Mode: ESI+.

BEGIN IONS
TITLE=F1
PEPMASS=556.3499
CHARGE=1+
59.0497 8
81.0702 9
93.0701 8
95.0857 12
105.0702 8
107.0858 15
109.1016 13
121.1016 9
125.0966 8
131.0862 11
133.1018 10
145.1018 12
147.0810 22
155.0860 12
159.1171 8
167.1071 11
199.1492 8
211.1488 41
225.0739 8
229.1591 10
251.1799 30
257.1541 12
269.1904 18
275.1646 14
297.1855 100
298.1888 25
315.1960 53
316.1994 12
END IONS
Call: Ion formula probably C29H50NO9+. (p = 0.69). Eluted at 234 s.
Fragment ions: 59.0497: C3H7O+; 81.0702: C6H9+; 93.0701: C7H9+; 95.0857: C7H11+; 105.0702: C8H9+; 107.0858: C8H11+; 109.1016: C8H13+; 125.0966: C8H13O+; 131.0862: C10H11+; 145.1018: C11H13+; 147.0810: C10H11O+; 155.0860: C12H11+; 159.1171: C12H15+; 167.1071: C10H15O2+; 199.1492: C15H19+; 211.1488: C16H19+; 229.1591: C16H21O+; 251.1799: C19H23+; 257.1541: C17H21O2+; 269.1904: C19H25O+; 275.1646: C17H23O3+; 297.1855: C20H25O2+

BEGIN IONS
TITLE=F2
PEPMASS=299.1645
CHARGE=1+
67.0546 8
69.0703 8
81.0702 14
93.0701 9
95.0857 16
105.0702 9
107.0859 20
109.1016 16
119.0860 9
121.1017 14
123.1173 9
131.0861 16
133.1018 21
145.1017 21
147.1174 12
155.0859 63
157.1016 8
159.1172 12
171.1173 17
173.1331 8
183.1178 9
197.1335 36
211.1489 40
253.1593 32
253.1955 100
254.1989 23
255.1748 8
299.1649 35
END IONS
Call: Ion formula C19H23O3+; adduct and structure open. (p = 0.99). Eluted at 238 s.
Fragment ions: 67.0546: C5H7+; 69.0703: C5H9+; 81.0702: C6H9+; 93.0701: C7H9+; 95.0857: C7H11+; 105.0702: C8H9+ (loss of C11H14O3); 107.0859: C8H11+ (loss of C11H12O3); 109.1016: C8H13+ (loss of C11H10O3); 119.0860: C9H11+ (loss of C10H12O3); 123.1173: C9H15+ (loss of C10H8O3); 131.0861: C10H11+ (loss of C9H12O3); 145.1017: C11H13+ (loss of C8H10O3); 147.1174: C11H15+ (loss of C8H8O3); 155.0859: C12H11+ (loss of C7H12O3); 157.1016: C12H13+ (loss of C7H10O3); 159.1172: C12H15+ (loss of C7H8O3); 171.1173: C13H15+ (loss of C6H8O3); 173.1331: C13H17+ (loss of C6H6O3); 183.1178: C14H15+ (loss of C5H8O3); 197.1335: C15H17+ (loss of C4H6O3); 211.1489: C16H19+ (loss of C3H4O3); 253.1593: C18H21O+ (loss of CH2O2); 255.1748: C18H23O+ (loss of CO2); 299.1649: C19H23O3+ (precursor)

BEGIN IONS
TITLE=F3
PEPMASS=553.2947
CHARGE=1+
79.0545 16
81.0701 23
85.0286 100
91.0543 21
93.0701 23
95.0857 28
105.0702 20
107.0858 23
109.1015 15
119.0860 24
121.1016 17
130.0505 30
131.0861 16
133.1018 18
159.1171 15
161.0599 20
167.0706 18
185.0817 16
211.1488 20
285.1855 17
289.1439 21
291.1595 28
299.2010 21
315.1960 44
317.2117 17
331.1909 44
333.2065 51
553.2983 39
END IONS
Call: By mass alone: 159.1171 C12H15+, 131.0861 C10H11+, 130.0505 C5H8NO3+, 119.0860 C9H11+, 109.1015 C8H13+, 107.0858 C8H11+, 105.0702 C8H9+, 95.0857 C7H11+, 93.0701 C7H9+, 91.0543 C7H7+, 85.0286 C4H5O2+, 81.0701 C6H9+, 79.0545 C6H7+. Often a marker: 91.0543 (benzyl or tropylium); isomers are possible. Ranked ion formulas (unconfirmed): C28H45N2O7S+, score 0.49; C36H41O5+, score 0.33. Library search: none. Eluted at 240 s.

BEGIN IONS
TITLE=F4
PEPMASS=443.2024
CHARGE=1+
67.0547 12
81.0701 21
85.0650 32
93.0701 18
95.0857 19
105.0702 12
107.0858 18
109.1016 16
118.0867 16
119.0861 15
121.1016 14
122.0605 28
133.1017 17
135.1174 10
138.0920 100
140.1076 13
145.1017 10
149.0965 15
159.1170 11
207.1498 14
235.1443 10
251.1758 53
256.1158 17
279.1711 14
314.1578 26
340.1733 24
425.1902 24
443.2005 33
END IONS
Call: By mass alone: 159.1170 C12H15+, 149.0965 C10H13O+, 145.1017 C11H13+, 140.1076 C8H14NO+, 138.0920 C8H12NO+, 135.1174 C10H15+, 122.0605 C7H8NO+, 119.0861 C9H11+, 118.0867 C5H12NO2+, 109.1016 C8H13+, 107.0858 C8H11+, 105.0702 C8H9+, 95.0857 C7H11+, 93.0701 C7H9+, 85.0650 C5H9O+, 81.0701 C6H9+, 67.0547 C5H7+. Ranked ion formulas (unconfirmed): C20H31N2O9+, score 0.39. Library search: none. Eluted at 241 s.

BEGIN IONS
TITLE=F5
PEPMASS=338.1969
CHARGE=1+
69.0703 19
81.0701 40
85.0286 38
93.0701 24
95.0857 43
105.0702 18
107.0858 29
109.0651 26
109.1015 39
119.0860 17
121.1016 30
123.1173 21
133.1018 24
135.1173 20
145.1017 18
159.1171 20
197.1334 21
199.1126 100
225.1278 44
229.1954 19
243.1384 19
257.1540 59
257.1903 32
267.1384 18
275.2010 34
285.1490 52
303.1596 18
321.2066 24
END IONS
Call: Ion formula probably C18H28NO5+. (p = 0.53). Eluted at 241 s.
Fragment ions: 69.0703: C5H9+; 81.0701: C6H9+; 85.0286: C4H5O2+; 93.0701: C7H9+; 95.0857: C7H11+; 105.0702: C8H9+; 107.0858: C8H11+; 109.0651: C7H9O+; 109.1015: C8H13+; 119.0860: C9H11+; 123.1173: C9H15+; 135.1173: C10H15+; 145.1017: C11H13+ (loss of C7H15NO5); 159.1171: C12H15+ (loss of C6H13NO5); 197.1334: C15H17+ (loss of C3H11NO5); 225.1278: C16H17O+ (loss of C2H11NO4); 229.1954: C17H25+ (loss of CH3NO5); 243.1384: C16H19O2+ (loss of C2H9NO3); 257.1540: C17H21O2+ (loss of CH7NO3); 267.1384: C18H19O2+ (loss of H9NO3); 285.1490: C18H21O3+ (loss of 2 H2O + NH3); 303.1596: C18H23O4+ (loss of H2O + NH3)

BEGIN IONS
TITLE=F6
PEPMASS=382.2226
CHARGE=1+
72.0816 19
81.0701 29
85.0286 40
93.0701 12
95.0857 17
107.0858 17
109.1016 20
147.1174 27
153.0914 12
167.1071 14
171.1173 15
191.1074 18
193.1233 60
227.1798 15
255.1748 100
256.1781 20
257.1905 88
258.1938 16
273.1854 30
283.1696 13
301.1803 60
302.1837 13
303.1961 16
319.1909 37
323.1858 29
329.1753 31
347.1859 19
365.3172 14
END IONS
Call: C20H32NO6+; most likely C20H28O6 as [M+NH4]+. No structure assigned. (p = 0.90). Eluted at 244 s.
Fragment ions: 81.0701: C6H9+; 85.0286: C4H5O2+; 93.0701: C7H9+; 95.0857: C7H11+; 107.0858: C8H11+; 109.1016: C8H13+; 147.1174: C11H15+; 153.0914: C9H13O2+; 167.1071: C10H15O2+; 171.1173: C13H15+; 191.1074: C12H15O2+ (loss of C8H17NO4); 193.1233: C12H17O2+ (loss of C8H15NO4); 227.1798: C17H23+ (loss of C3H9NO6); 255.1748: C18H23O+ (loss of C2H9NO5); 257.1905: C18H25O+ (loss of C2H7NO5); 273.1854: C18H25O2+ (loss of C2H7NO4); 283.1696: C19H23O2+ (loss of CH9NO4); 301.1803: C19H25O3+ (loss of CH7NO3); 303.1961: C19H27O3+ (loss of CH5NO3); 319.1909: C19H27O4+ (loss of CH5NO2); 323.1858: C18H27O5+ (loss of C2H5NO); 329.1753: C20H25O4+ (loss of 2 H2O + NH3); 347.1859: C20H27O5+ (loss of H2O + NH3)

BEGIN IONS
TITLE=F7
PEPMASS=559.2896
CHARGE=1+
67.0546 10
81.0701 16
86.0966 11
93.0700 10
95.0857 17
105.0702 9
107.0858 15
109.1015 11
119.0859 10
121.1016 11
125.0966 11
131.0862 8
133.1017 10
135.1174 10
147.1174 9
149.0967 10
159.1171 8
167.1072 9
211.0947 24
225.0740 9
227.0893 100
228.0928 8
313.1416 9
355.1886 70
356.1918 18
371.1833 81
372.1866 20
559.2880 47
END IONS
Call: By mass alone: 159.1171 C12H15+, 149.0967 C10H13O+, 147.1174 C11H15+, 135.1174 C10H15+, 131.0862 C10H11+, 125.0966 C8H13O+, 119.0859 C9H11+, 109.1015 C8H13+, 107.0858 C8H11+, 105.0702 C8H9+, 95.0857 C7H11+, 93.0700 C7H9+, 86.0966 C5H12N+, 81.0701 C6H9+, 67.0546 C5H7+. No formula scored well. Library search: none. Eluted at 244 s.

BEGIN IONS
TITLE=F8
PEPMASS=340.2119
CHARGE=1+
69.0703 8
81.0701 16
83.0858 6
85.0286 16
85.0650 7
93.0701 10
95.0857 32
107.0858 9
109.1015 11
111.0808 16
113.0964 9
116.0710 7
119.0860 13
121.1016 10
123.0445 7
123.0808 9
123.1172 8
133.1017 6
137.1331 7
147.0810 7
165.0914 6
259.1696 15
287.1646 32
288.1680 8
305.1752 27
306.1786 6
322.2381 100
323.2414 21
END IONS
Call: Ion formula probably C18H30NO5+. The call may need more than this one scan. (p = 0.55). Eluted at 245 s.
Fragment ions: 69.0703: C5H9+; 81.0701: C6H9+; 83.0858: C6H11+; 85.0286: C4H5O2+; 85.0650: C5H9O+; 93.0701: C7H9+; 95.0857: C7H11+; 107.0858: C8H11+; 109.1015: C8H13+; 111.0808: C7H11O+; 113.0964: C7H13O+; 116.0710: C5H10NO2+; 119.0860: C9H11+; 123.0445: C7H7O2+; 123.0808: C8H11O+; 123.1172: C9H15+; 137.1331: C10H17+; 147.0810: C10H11O+ (loss of C8H19NO4); 165.0914: C10H13O2+ (loss of C8H17NO3); 259.1696: C17H23O2+ (loss of CH7NO3); 287.1646: C18H23O3+ (loss of 2 H2O + NH3); 305.1752: C18H25O4+ (loss of H2O + NH3)

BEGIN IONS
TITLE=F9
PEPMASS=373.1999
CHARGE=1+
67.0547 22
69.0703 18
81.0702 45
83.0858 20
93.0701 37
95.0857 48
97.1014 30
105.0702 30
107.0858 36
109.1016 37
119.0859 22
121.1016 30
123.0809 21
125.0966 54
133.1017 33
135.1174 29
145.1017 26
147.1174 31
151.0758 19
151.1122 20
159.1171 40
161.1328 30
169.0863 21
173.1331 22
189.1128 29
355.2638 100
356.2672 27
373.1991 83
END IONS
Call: C20H30NaO5+; most likely C20H30O5 as [M+Na]+. No structure assigned. (p = 0.85). Eluted at 245 s.
Fragment ions: 67.0547: C5H7+; 69.0703: C5H9+; 81.0702: C6H9+; 83.0858: C6H11+; 93.0701: C7H9+; 95.0857: C7H11+; 97.1014: C7H13+; 105.0702: C8H9+; 107.0858: C8H11+; 109.1016: C8H13+; 119.0859: C9H11+; 123.0809: C8H11O+; 125.0966: C8H13O+; 135.1174: C10H15+; 145.1017: C11H13+; 147.1174: C11H15+; 151.0758: C9H11O2+; 151.1122: C10H15O+; 159.1171: C12H15+; 161.1328: C12H17+; 169.0863: C9H13O3+; 173.1331: C13H17+; 189.1128: C9H17O4+ (loss of C11H13NaO); 373.1991: C20H30NaO5+ (precursor)

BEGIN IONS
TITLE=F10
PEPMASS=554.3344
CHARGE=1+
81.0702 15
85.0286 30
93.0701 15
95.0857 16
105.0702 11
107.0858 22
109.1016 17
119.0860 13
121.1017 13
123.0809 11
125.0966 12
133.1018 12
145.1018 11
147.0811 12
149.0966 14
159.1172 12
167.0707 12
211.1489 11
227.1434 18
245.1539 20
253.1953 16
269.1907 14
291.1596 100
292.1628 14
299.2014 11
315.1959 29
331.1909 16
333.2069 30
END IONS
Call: Ranked ion formulas (unconfirmed): C29H48NO9+, score 0.56. Assuming C29H48NO9+: fragment formulas: 333.2069 C20H29O4+, 331.1909 C20H27O4+, 315.1959 C20H27O3+, 299.2014 C20H27O2+, 291.1596 C17H23O4+, 269.1907 C19H25O+, 253.1953 C19H25+, 245.1539 C16H21O2+, 227.1434 C16H19O+, 211.1489 C16H19+, 167.0707 C9H11O3+, 159.1172 C12H15+, 149.0966 C10H13O+, 147.0811 C10H11O+, 145.1018 C11H13+, 125.0966 C8H13O+, 123.0809 C8H11O+, 119.0860 C9H11+, 109.1016 C8H13+, 107.0858 C8H11+, 105.0702 C8H9+, 95.0857 C7H11+, 93.0701 C7H9+, 85.0286 C4H5O2+, 81.0702 C6H9+. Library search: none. Eluted at 246 s.

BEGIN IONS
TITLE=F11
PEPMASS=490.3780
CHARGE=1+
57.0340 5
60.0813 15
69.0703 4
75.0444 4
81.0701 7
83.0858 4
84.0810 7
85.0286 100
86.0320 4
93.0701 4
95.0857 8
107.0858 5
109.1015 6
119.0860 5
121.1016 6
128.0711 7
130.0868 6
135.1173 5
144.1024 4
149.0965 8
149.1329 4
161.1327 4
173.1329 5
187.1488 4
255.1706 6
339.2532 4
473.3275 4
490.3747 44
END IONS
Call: By mass alone: 149.0965 C10H13O+, 135.1173 C10H15+, 130.0868 C6H12NO2+, 128.0711 C6H10NO2+, 109.1015 C8H13+, 107.0858 C8H11+, 95.0857 C7H11+, 85.0286 C4H5O2+, 84.0810 C5H10N+, 81.0701 C6H9+, 60.0813 C3H10N+, 57.0340 C3H5O+. Often a marker: 85.0286 (the acylcarnitine marker); isomers are possible. No formula scored well. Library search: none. Eluted at 251 s.

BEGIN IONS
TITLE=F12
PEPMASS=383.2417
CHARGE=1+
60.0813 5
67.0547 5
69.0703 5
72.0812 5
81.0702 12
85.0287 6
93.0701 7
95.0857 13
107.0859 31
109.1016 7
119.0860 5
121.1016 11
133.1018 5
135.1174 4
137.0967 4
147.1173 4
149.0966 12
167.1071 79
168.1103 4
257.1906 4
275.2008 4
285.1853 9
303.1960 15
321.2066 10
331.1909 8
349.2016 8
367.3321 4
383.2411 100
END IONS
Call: C19H36NaO6+; most likely C19H36O6 as [M+Na]+. No structure assigned. This ion alone may not settle the call. (p = 0.88). Eluted at 256 s.
Fragment ions: 67.0547: C5H7+; 69.0703: C5H9+; 81.0702: C6H9+; 85.0287: C4H5O2+; 93.0701: C7H9+; 95.0857: C7H11+; 107.0859: C8H11+; 109.1016: C8H13+; 119.0860: C9H11+; 135.1174: C10H15+; 137.0967: C9H13O+; 147.1173: C11H15+; 149.0966: C10H13O+; 167.1071: C10H15O2+; 257.1906: C18H25O+ (loss of CH11NaO5); 275.2008: C18H27O2+ (loss of CH9NaO4); 383.2411: C19H36NaO6+ (precursor)

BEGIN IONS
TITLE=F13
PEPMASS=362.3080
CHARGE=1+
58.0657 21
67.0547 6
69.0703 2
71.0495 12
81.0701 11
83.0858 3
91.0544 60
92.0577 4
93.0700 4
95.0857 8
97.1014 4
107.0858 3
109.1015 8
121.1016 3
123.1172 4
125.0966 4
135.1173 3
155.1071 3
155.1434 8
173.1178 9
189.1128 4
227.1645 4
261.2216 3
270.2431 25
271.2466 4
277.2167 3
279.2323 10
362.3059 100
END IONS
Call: By mass alone: 155.1434 C10H19O+, 135.1173 C10H15+, 125.0966 C8H13O+, 123.1172 C9H15+, 109.1015 C8H13+, 107.0858 C8H11+, 97.1014 C7H13+, 95.0857 C7H11+, 93.0700 C7H9+, 91.0544 C7H7+, 81.0701 C6H9+, 71.0495 C4H7O+, 67.0547 C5H7+, 58.0657 C3H8N+. Often a marker: 91.0544 (benzyl or tropylium); isomers are possible. No formula scored well. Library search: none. Eluted at 260 s.

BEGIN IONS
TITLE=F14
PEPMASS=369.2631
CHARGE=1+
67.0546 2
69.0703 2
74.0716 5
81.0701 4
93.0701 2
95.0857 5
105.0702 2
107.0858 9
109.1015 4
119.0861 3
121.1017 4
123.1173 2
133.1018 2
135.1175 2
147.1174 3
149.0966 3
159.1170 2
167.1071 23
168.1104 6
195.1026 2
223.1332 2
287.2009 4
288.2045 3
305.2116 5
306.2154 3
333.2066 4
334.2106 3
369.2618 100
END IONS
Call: By mass alone: 159.1170 C12H15+, 149.0966 C10H13O+, 147.1174 C11H15+, 135.1175 C10H15+, 123.1173 C9H15+, 119.0861 C9H11+, 109.1015 C8H13+, 107.0858 C8H11+, 105.0702 C8H9+, 95.0857 C7H11+, 93.0701 C7H9+, 81.0701 C6H9+, 74.0716 C2H8N3+, 69.0703 C5H9+, 67.0546 C5H7+. Ranked ion formulas (unconfirmed): C21H37O5+, score 0.10. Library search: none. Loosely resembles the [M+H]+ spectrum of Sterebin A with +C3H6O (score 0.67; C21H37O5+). Eluted at 261 s.

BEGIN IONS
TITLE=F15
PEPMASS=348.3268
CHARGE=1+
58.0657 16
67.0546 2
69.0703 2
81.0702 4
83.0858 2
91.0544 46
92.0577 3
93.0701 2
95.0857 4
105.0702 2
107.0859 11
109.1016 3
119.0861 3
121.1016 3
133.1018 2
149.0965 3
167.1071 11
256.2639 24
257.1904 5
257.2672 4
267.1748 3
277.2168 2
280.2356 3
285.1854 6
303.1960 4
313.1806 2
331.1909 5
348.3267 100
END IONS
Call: C23H42NO+; most likely C23H42NO as [M]+. No structure assigned. Class: Benzene and substituted derivatives. (p = 0.87). Eluted at 263 s.
Ranked candidates for C23H42NO [M]+: C[N+](C)(CCCCCCCCCCCCCCO)Cc1ccccc1 (in silico), p=0.17; other, p=0.83
Fragment ions: 58.0657: C3H8N+; 67.0546: C5H7+; 69.0703: C5H9+; 81.0702: C6H9+; 91.0544: C7H7+; 93.0701: C7H9+; 95.0857: C7H11+; 107.0859: C8H11+; 109.1016: C8H13+; 119.0861: C9H11+; 149.0965: C10H13O+ (loss of C13H29N); 256.2639: C16H34NO+ (loss of C7H8); 348.3267: C23H42NO+ (precursor)

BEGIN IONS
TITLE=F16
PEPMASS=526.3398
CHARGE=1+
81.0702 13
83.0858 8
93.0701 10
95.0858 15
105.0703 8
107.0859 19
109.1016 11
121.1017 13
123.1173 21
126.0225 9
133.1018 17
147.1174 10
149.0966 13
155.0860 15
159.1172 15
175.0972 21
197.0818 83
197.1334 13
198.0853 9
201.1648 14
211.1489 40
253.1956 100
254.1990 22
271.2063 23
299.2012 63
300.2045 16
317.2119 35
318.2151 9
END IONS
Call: By mass alone: 159.1172 C12H15+, 155.0860 C12H11+, 149.0966 C10H13O+, 147.1174 C11H15+, 123.1173 C9H15+, 109.1016 C8H13+, 107.0859 C8H11+, 105.0703 C8H9+, 95.0858 C7H11+, 93.0701 C7H9+, 83.0858 C6H11+, 81.0702 C6H9+. No formula scored well. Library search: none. Eluted at 266 s.

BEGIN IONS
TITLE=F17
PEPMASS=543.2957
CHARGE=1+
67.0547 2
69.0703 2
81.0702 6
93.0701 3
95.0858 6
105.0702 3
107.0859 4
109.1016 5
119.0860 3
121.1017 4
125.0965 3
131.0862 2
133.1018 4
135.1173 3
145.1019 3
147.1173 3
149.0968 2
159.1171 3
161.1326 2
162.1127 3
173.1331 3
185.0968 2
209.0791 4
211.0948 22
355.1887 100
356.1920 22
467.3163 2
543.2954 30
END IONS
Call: By mass alone: 109.1016 C8H13+, 95.0858 C7H11+, 81.0702 C6H9+. No formula scored well. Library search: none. Eluted at 269 s.

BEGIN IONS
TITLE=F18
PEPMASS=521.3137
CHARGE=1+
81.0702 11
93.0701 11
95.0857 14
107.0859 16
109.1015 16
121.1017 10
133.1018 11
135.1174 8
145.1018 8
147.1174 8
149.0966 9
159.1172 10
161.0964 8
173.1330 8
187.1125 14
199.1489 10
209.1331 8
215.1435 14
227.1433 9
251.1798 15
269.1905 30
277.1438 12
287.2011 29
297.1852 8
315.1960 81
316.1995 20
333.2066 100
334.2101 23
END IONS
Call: Ion formula probably C29H45O8+. (p = 0.63). Eluted at 270 s.
Fragment ions: 81.0702: C6H9+; 93.0701: C7H9+; 95.0857: C7H11+; 107.0859: C8H11+; 109.1015: C8H13+; 135.1174: C10H15+; 145.1018: C11H13+; 147.1174: C11H15+; 149.0966: C10H13O+; 159.1172: C12H15+; 161.0964: C11H13O+; 173.1330: C13H17+; 187.1125: C13H15O+; 199.1489: C15H19+; 209.1331: C16H17+; 215.1435: C15H19O+; 227.1433: C16H19O+; 251.1798: C19H23+; 269.1905: C19H25O+; 277.1438: C16H21O4+; 287.2011: C19H27O2+; 297.1852: C20H25O2+; 315.1960: C20H27O3+; 333.2066: C20H29O4+ (loss of C9H16O4)

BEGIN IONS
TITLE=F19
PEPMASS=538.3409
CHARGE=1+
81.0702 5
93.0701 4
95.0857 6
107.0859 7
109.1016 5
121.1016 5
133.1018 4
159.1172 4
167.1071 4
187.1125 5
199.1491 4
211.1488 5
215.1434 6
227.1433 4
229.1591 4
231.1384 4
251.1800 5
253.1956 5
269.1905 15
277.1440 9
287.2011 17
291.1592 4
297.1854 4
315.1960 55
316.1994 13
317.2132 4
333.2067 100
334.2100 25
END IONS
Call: By mass alone: 109.1016 C8H13+, 107.0859 C8H11+, 95.0857 C7H11+. No formula scored well. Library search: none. Eluted at 270 s.

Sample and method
Organism or sample type: Mus musculus
Mass spectrometer: Q-Exactive
Preparation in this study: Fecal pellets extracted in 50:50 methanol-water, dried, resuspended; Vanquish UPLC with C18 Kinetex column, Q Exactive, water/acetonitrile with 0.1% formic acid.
Material: feces
Dataset: assorted dataset
